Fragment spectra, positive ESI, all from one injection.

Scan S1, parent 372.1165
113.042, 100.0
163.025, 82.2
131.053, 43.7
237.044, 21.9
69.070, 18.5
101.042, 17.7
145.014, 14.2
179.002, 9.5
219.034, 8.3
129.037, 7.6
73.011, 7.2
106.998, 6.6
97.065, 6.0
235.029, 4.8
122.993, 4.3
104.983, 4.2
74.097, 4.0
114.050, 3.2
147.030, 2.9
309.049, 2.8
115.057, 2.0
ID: Fragments with one fitting formula: 97.065 C6H9O+, 69.070 C5H9+. No formula scored well. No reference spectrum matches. It comes off at 546 s.

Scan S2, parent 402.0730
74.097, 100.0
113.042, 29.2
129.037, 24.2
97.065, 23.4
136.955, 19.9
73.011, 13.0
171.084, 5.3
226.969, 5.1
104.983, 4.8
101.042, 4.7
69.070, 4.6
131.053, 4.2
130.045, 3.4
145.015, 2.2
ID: Fragments with one fitting formula: 97.065 C6H9O+, 74.097 C4H12N+. No formula scored well. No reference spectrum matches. It comes off at 548 s.

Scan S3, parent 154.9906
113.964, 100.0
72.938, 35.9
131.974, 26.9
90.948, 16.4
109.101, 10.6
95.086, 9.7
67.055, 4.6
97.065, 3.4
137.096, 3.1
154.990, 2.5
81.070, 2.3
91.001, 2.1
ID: Likely inorganic or metal-containing ion. Confidence 0.80. It comes off at 548 s.

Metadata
MS platform: Q Exactive
Study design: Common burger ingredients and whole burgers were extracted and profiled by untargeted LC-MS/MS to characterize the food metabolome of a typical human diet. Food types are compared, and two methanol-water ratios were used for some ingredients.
Sample: method: reverse phase C18, positive ESI, Q Exactive; material: Onions; extract: methanol-water 1:1
Study: Burger ingredients common human diet
